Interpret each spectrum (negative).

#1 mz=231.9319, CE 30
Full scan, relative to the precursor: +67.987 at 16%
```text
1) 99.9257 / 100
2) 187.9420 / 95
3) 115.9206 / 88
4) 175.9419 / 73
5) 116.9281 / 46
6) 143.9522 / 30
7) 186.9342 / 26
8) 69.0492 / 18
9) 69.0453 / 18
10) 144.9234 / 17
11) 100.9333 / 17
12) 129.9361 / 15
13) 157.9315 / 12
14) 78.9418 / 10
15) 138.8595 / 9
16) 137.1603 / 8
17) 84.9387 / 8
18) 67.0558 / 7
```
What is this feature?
Reads as inorganic or metal-containing ion. Observed at 775 s.

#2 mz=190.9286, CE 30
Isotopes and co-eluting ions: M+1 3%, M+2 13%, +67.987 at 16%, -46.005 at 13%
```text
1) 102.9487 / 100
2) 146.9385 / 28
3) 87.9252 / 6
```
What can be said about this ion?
Reads as inorganic or metal-containing ion. Observed at 779 s.

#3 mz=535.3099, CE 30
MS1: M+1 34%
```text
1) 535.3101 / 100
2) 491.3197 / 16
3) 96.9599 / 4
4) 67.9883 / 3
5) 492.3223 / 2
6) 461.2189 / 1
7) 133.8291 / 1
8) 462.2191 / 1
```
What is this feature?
Tentative composition C30H47O6S-. Observed at 783 s.
Structure candidates for C30H48O6S [M-H]-, most likely first: betulinic acid sulfate, C=C(C)C1CCC2(C(=O)O)CCC3(C)C(CCC4C5(C)CCC(OS(=O)(=O)O)C(C)(C)C5CCC43C)C12: 0.19 | CC1CCC2(C(=O)O)CCC3(C)C(=CCC4C5(C)CCC(OS(=O)(=O)O)C(C)(C)C5CCC43C)C2C1C: 0.10 | not listed: 0.71
Peaks: 96.9599 HO4S- | 491.3197 C29H47O4S- (CO2 lost) | 535.3101 C30H47O6S- (precursor)

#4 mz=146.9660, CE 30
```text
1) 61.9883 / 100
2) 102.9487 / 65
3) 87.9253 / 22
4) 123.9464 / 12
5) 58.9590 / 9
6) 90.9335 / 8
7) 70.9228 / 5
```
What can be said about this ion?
Reads as inorganic or metal-containing ion. The spectrum may be mixed. Observed at 786 s.

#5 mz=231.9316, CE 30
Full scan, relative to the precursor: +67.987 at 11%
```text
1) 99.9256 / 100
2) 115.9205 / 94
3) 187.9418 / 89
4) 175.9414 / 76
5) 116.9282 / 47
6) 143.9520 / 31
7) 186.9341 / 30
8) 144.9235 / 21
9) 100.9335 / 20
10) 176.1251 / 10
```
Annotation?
Reads as inorganic or metal-containing ion. Observed at 790 s.

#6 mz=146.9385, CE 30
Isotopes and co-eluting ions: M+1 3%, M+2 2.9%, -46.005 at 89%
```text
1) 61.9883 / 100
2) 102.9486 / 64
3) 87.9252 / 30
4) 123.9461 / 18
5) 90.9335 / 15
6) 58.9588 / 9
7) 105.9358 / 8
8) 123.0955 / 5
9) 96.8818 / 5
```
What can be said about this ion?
Reads as inorganic or metal-containing ion. Observed at 790 s.

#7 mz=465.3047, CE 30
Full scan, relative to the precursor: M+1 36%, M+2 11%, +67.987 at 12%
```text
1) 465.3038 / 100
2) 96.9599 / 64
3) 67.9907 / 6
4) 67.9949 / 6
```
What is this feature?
Tentatively cholesterol sulfate, CC(C)CCCC(C)C1CCC2C3CC=C4CC(OS(=O)(=O)O)CCC4(C)C3CCC12C (C27H46O4S, [M-H]-). Class: Steroids and steroid derivatives. Observed at 796 s.
Structure candidates for C27H46O4S [M-H]-, most likely first: cholesterol sulfate, CC(C)CCCC(C)C1CCC2C3CC=C4CC(OS(=O)(=O)O)CCC4(C)C3CCC12C: 0.53 | 5a-cholest-7-en-3b-ol sulfate, CC(C)CCCC(C)C1CCC2C3=CCC4CC(OS(=O)(=O)O)CCC4(C)C3CCC21C: 0.05 | not listed: 0.42
Peaks: 96.9599 HO4S- | 465.3038 C27H45O4S- (precursor)

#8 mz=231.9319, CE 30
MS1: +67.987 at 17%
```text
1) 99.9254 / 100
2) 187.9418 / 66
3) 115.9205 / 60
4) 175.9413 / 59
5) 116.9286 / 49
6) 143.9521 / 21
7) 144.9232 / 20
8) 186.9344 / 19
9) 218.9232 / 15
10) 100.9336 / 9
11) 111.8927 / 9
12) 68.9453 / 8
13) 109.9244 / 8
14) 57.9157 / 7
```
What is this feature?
Reads as inorganic or metal-containing ion. Observed at 806 s.

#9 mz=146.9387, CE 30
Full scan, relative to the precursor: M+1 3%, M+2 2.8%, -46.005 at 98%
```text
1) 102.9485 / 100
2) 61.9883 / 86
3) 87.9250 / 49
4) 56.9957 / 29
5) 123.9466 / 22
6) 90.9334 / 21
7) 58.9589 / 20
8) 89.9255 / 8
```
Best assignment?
Reads as inorganic or metal-containing ion. Observed at 806 s.

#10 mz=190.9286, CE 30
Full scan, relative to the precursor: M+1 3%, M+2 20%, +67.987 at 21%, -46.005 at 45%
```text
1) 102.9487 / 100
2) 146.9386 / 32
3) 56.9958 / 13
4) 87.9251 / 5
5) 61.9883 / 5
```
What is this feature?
Reads as inorganic or metal-containing ion. Observed at 812 s.

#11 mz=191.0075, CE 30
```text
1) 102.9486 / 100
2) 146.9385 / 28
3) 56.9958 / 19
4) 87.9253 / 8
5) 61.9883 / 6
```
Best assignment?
The ion is C6H4N2NaO4-. This ion alone may not settle the call. Some main peaks are unassigned, so the spectrum may be mixed. The spectrum may be mixed. Observed at 816 s.

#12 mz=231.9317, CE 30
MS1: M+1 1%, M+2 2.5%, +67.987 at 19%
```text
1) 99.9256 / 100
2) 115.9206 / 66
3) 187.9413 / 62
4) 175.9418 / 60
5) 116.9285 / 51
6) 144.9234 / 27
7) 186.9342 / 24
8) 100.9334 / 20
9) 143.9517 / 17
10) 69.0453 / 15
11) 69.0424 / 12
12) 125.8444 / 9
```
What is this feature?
Reads as inorganic or metal-containing ion. Observed at 821 s.

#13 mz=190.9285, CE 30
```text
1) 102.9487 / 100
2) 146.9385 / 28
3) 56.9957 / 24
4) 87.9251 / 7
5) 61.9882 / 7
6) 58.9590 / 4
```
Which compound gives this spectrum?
Reads as inorganic or metal-containing ion. The spectrum may be mixed. Observed at 828 s.

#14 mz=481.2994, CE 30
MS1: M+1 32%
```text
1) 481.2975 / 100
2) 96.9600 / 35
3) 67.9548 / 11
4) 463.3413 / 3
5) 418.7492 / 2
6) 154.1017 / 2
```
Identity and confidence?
Ion C27H45O5S-, likely [M-H]- of C27H46O5S; structure open. Class: Steroids and steroid derivatives. Observed at 829 s.
Structure candidates for C27H46O5S [M-H]-, most likely first: larsucosterol, CC(CCCC(C)(C)O)C1CCC2C3CC=C4CC(OS(=O)(=O)O)CCC4(C)C3CCC12C: 0.44 | hydroxycholesterol 3-sulfate, CC(C)C(O)CCC(C)C1CCC2C3CC=C4CC(OS(=O)(=O)O)CCC4(C)C3CCC12C: 0.07 | hydroxycholesterol 24-sulfate, CC(C)C(CCC(C)C1CCC2C3CC=C4CC(O)CCC4(C)C3CCC12C)OS(=O)(=O)O: 0.05 | 26-hydroxycholesterol 3-sulfate, CC(CO)CCCC(C)C1CCC2C3CC=C4CC(OS(=O)(=O)O)CCC4(C)C3CCC12C: 0.03 | not listed: 0.41
Peaks: 96.9600 HO4S- | 481.2975 C27H45O5S- (precursor)

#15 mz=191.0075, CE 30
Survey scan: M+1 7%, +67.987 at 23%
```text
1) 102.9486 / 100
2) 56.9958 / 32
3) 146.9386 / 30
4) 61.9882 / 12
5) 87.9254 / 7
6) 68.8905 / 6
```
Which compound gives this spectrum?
Tentative composition C6H4N2NaO4-. This ion alone may not settle the call. Some main peaks are unassigned, so the spectrum may be mixed. Observed at 831 s.

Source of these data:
MS platform: Thermo Scientific Q Exactive Plus
